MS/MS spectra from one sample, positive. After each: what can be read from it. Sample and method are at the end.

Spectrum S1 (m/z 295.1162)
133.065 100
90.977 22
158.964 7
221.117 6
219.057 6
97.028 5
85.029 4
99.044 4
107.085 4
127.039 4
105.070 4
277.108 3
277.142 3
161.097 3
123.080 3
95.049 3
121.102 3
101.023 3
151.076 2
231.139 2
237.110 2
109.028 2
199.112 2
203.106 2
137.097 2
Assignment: Formula: undetermined. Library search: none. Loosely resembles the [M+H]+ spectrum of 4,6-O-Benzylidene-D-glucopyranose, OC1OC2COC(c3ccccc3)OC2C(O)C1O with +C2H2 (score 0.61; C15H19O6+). RT 336 s.

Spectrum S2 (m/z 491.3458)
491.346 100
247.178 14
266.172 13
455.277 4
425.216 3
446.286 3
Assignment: Ion C26H48N2NaO5+, likely [M+Na]+ of C26H48N2O5; structure open. This scan alone may not settle the call. RT 344 s.
Fragment ions: 247.178 C13H24N2NaO+ | 266.172 C13H25NNaO3+ | 446.286 C24H41NNaO5+ (C2H7N lost) | 491.346 C26H48N2NaO5+ precursor

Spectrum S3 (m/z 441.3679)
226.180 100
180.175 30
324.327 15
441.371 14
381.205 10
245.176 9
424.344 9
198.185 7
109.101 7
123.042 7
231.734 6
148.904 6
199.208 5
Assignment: Formula candidates: C25H49N2O4+ (score 0.91, explains 57%). The first would be C25H48N2O4 as [M+H]+. Under C25H49N2O4+: assigned ions: 324.327 C21H42NO+, 226.180 C13H24NO2+, 198.185 C12H24NO+, 180.175 C12H22N+, 109.101 C8H13+. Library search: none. RT 353 s.

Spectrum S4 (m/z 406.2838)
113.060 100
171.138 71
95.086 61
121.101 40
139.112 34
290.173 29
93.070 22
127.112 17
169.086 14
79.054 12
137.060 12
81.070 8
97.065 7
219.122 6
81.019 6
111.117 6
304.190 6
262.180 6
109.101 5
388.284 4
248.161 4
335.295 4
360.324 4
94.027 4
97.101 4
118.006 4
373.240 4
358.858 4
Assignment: Fragments with one fitting formula: 171.138 C10H19O2+, 139.112 C9H15O+, 127.112 C8H15O+, 121.101 C9H13+, 113.060 C6H9O2+, 111.117 C8H15+, 95.086 C7H11+, 93.070 C7H9+, 81.070 C6H9+, 79.054 C6H7+. Formula: undetermined. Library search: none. RT 354 s.

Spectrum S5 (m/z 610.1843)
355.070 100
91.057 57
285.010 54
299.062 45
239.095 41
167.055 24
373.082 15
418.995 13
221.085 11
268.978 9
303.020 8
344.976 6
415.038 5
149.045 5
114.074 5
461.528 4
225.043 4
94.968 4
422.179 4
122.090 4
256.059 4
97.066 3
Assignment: Reads as siloxane background ion. RT 357 s.

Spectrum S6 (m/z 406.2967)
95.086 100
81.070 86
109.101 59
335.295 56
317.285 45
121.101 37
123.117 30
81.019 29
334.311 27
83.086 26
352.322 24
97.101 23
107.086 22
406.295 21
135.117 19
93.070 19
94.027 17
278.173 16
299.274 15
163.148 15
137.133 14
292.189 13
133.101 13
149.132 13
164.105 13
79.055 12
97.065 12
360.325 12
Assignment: Fragments with one fitting formula: 163.148 C12H19+, 149.132 C11H17+, 137.133 C10H17+, 135.117 C10H15+, 133.101 C10H13+, 123.117 C9H15+, 121.101 C9H13+, 109.101 C8H13+, 107.086 C8H11+, 97.101 C7H13+, 97.065 C6H9O+, 95.086 C7H11+, 93.070 C7H9+, 83.086 C6H11+, 81.070 C6H9+, 79.055 C6H7+. Formula candidates: C24H40NO4+ (score 0.46, explains 92%). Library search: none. RT 361 s.

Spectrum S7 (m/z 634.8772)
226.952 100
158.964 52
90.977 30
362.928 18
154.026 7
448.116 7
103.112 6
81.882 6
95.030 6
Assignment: Reads as inorganic or metal-containing ion. RT 485 s.

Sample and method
Source given for the study: environmental samples
Instrument: Q Exactive
Sample: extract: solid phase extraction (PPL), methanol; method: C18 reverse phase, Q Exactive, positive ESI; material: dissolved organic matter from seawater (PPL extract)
Dataset: Lab ETNP 2017 and 2018
